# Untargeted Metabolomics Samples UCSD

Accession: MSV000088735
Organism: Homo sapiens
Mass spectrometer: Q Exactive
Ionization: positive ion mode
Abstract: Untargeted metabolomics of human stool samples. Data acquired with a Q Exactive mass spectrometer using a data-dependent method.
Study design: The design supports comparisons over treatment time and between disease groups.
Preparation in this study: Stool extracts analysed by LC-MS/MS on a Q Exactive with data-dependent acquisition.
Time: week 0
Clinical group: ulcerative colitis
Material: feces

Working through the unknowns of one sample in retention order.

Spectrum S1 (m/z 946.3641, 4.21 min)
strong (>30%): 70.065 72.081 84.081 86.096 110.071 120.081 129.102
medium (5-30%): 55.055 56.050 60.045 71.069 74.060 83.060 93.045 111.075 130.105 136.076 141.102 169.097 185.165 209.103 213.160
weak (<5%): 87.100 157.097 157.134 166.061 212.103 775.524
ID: Fragments with one fitting formula: 169.097 C8H13N2O2+, 141.102 C7H13N2O+, 129.102 C6H13N2O+, 120.081 C8H10N+, 110.071 C5H8N3+, 93.045 C5H5N2+, 86.096 C5H12N+, 84.081 C5H10N+, 83.060 C4H7N2+, 74.060 C3H8NO+, 72.081 C4H10N+, 70.065 C4H8N+, 60.045 C2H6NO+, 56.050 C3H6N+, 55.055 C4H7+. Possible markers: 120.081 (phenylalanine immonium), 110.071 (histidine immonium), 86.096 (leucine or isoleucine immonium). Formula: undetermined. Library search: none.

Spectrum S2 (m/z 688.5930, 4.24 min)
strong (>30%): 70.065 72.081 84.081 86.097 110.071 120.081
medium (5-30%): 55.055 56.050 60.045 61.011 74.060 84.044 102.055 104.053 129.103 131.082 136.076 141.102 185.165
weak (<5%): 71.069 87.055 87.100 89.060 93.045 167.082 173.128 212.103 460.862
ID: Fragments with one fitting formula: 141.102 C7H13N2O+, 136.076 C8H10NO+, 131.082 C5H11N2O2+, 129.103 C6H13N2O+, 120.081 C8H10N+, 110.071 C5H8N3+, 102.055 C4H8NO2+, 86.097 C5H12N+, 84.081 C5H10N+, 84.044 C4H6NO+, 74.060 C3H8NO+, 72.081 C4H10N+, 70.065 C4H8N+, 60.045 C2H6NO+, 56.050 C3H6N+, 55.055 C4H7+. Possible markers: 120.081 (phenylalanine immonium), 110.071 (histidine immonium), 86.097 (leucine or isoleucine immonium). Formula: undetermined. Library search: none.

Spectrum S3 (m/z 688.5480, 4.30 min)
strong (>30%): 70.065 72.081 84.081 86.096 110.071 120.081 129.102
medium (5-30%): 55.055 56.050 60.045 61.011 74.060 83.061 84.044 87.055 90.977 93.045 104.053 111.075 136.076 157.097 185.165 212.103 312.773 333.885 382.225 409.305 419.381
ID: Fragments with one fitting formula: 157.097 C7H13N2O2+, 136.076 C8H10NO+, 129.102 C6H13N2O+, 120.081 C8H10N+, 110.071 C5H8N3+, 93.045 C5H5N2+, 87.055 C3H7N2O+, 86.096 C5H12N+, 84.081 C5H10N+, 84.044 C4H6NO+, 83.061 C4H7N2+, 74.060 C3H8NO+, 72.081 C4H10N+, 70.065 C4H8N+, 60.045 C2H6NO+, 56.050 C3H6N+, 55.055 C4H7+. Possible markers: 120.081 (phenylalanine immonium), 110.071 (histidine immonium), 86.096 (leucine or isoleucine immonium). Candidate ion formulas, none certain: C37H74N3O8+ (score 0.16, explains 91%). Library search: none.

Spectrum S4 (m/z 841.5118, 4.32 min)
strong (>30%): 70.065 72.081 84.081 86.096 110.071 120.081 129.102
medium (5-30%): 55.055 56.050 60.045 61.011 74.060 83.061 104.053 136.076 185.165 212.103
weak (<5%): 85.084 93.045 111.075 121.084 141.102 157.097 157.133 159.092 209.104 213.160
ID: Fragments with one fitting formula: 136.076 C8H10NO+, 129.102 C6H13N2O+, 120.081 C8H10N+, 110.071 C5H8N3+, 86.096 C5H12N+, 84.081 C5H10N+, 83.061 C4H7N2+, 74.060 C3H8NO+, 72.081 C4H10N+, 70.065 C4H8N+, 60.045 C2H6NO+, 56.050 C3H6N+, 55.055 C4H7+. Possible markers: 120.081 (phenylalanine immonium), 110.071 (histidine immonium), 86.096 (leucine or isoleucine immonium). Formula: undetermined. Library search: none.

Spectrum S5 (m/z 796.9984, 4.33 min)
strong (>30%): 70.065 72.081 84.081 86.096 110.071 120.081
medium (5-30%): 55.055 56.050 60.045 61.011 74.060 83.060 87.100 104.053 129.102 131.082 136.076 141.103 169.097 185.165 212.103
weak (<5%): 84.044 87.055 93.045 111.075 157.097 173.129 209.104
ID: Fragments with one fitting formula: 169.097 C8H13N2O2+, 141.103 C7H13N2O+, 136.076 C8H10NO+, 131.082 C5H11N2O2+, 129.102 C6H13N2O+, 120.081 C8H10N+, 110.071 C5H8N3+, 86.096 C5H12N+, 84.081 C5H10N+, 83.060 C4H7N2+, 74.060 C3H8NO+, 72.081 C4H10N+, 70.065 C4H8N+, 60.045 C2H6NO+, 56.050 C3H6N+, 55.055 C4H7+. Possible markers: 120.081 (phenylalanine immonium), 110.071 (histidine immonium), 86.096 (leucine or isoleucine immonium). Formula: undetermined. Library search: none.

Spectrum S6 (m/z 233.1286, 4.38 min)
strong (>30%): 233.128 [C13H17N2O2+ precursor]
medium (5-30%): 174.092 [C11H12NO+ loss of C2H5NO] 191.118 [C11H15N2O+ loss of C2H2O] 192.102 [C11H14NO2+ loss of C2H3N]
weak (<5%): 72.105 88.021 91.892 96.922 148.126 150.091 [C9H12NO+ loss of C4H5NO] 152.947 163.087 [C9H11N2O+ loss of C4H6O] 164.930 202.106
ID: Ion formula C13H17N2O2+; adduct and structure open. A better scan would help confirm this.

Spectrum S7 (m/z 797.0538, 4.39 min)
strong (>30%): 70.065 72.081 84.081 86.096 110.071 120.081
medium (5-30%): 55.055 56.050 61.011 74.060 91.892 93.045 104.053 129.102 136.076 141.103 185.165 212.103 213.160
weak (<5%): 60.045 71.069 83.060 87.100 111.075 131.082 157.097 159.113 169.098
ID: Fragments with one fitting formula: 141.103 C7H13N2O+, 136.076 C8H10NO+, 129.102 C6H13N2O+, 120.081 C8H10N+, 110.071 C5H8N3+, 93.045 C5H5N2+, 86.096 C5H12N+, 84.081 C5H10N+, 74.060 C3H8NO+, 72.081 C4H10N+, 70.065 C4H8N+, 56.050 C3H6N+, 55.055 C4H7+. Possible markers: 120.081 (phenylalanine immonium), 110.071 (histidine immonium), 86.096 (leucine or isoleucine immonium). Formula: undetermined. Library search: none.

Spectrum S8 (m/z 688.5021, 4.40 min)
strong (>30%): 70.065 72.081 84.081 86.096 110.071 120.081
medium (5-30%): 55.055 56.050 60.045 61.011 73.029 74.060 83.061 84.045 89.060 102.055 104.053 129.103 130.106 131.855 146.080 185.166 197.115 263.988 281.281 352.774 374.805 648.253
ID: Fragments with one fitting formula: 129.103 C6H13N2O+, 120.081 C8H10N+, 110.071 C5H8N3+, 102.055 C4H8NO2+, 89.060 C4H9O2+, 86.096 C5H12N+, 84.081 C5H10N+, 84.045 C4H6NO+, 83.061 C4H7N2+, 74.060 C3H8NO+, 73.029 C3H5O2+, 72.081 C4H10N+, 70.065 C4H8N+, 60.045 C2H6NO+, 55.055 C4H7+. Possible markers: 120.081 (phenylalanine immonium), 110.071 (histidine immonium), 86.096 (leucine or isoleucine immonium). Formula: undetermined. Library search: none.

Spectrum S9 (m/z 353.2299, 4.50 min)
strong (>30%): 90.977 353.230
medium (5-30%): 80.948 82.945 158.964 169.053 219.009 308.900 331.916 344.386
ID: Ion formula probably C18H34NaO5+. This ion alone may not settle the call.

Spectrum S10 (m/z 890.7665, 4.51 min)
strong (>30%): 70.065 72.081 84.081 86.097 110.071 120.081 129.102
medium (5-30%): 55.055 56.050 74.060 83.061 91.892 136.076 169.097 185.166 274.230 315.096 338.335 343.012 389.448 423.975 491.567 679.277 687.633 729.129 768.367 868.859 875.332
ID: Fragments with one fitting formula: 169.097 C8H13N2O2+, 136.076 C8H10NO+, 129.102 C6H13N2O+, 120.081 C8H10N+, 110.071 C5H8N3+, 86.097 C5H12N+, 84.081 C5H10N+, 83.061 C4H7N2+, 74.060 C3H8NO+, 72.081 C4H10N+, 70.065 C4H8N+, 56.050 C3H6N+, 55.055 C4H7+. Possible markers: 136.076 (tyrosine immonium), 120.081 (phenylalanine immonium), 110.071 (histidine immonium). Formula: undetermined. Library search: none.

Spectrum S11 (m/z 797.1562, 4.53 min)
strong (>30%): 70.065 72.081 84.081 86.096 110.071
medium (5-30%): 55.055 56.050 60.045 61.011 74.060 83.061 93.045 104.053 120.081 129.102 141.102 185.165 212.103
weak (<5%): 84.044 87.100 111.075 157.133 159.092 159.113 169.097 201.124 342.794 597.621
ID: Fragments with one fitting formula: 141.102 C7H13N2O+, 129.102 C6H13N2O+, 120.081 C8H10N+, 110.071 C5H8N3+, 93.045 C5H5N2+, 86.096 C5H12N+, 84.081 C5H10N+, 83.061 C4H7N2+, 74.060 C3H8NO+, 72.081 C4H10N+, 70.065 C4H8N+, 60.045 C2H6NO+, 56.050 C3H6N+, 55.055 C4H7+. Possible markers: 120.081 (phenylalanine immonium), 110.071 (histidine immonium), 86.096 (leucine or isoleucine immonium). Formula: undetermined. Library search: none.

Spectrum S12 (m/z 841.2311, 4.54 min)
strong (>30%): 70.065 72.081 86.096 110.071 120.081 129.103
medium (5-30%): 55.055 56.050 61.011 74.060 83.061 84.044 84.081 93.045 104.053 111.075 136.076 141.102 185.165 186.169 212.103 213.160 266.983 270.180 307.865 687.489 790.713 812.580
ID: Fragments with one fitting formula: 141.102 C7H13N2O+, 136.076 C8H10NO+, 129.103 C6H13N2O+, 120.081 C8H10N+, 110.071 C5H8N3+, 93.045 C5H5N2+, 86.096 C5H12N+, 84.081 C5H10N+, 84.044 C4H6NO+, 83.061 C4H7N2+, 74.060 C3H8NO+, 72.081 C4H10N+, 70.065 C4H8N+, 56.050 C3H6N+, 55.055 C4H7+. Possible markers: 120.081 (phenylalanine immonium), 110.071 (histidine immonium), 86.096 (leucine or isoleucine immonium). Formula: undetermined. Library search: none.

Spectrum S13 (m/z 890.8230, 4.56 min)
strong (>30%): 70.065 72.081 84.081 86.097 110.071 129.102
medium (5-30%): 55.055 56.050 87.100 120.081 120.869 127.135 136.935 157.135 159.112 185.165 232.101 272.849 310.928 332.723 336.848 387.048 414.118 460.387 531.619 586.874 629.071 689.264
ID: Fragments with one fitting formula: 129.102 C6H13N2O+, 120.081 C8H10N+, 110.071 C5H8N3+, 86.097 C5H12N+, 84.081 C5H10N+, 72.081 C4H10N+, 70.065 C4H8N+, 56.050 C3H6N+. Possible markers: 120.081 (phenylalanine immonium), 110.071 (histidine immonium), 86.097 (leucine or isoleucine immonium). Formula: undetermined. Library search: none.

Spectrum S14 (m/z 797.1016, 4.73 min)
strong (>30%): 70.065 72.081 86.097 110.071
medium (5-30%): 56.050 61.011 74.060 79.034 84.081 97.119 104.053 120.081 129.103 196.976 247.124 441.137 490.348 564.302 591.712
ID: Fragments with one fitting formula: 129.103 C6H13N2O+, 120.081 C8H10N+, 110.071 C5H8N3+, 86.097 C5H12N+, 84.081 C5H10N+, 74.060 C3H8NO+, 72.081 C4H10N+, 70.065 C4H8N+, 56.050 C3H6N+. Possible markers: 120.081 (phenylalanine immonium), 110.071 (histidine immonium), 86.097 (leucine or isoleucine immonium). Formula: undetermined. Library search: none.

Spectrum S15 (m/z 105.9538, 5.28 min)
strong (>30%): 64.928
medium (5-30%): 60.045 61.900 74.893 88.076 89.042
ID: Formula: undetermined. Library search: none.
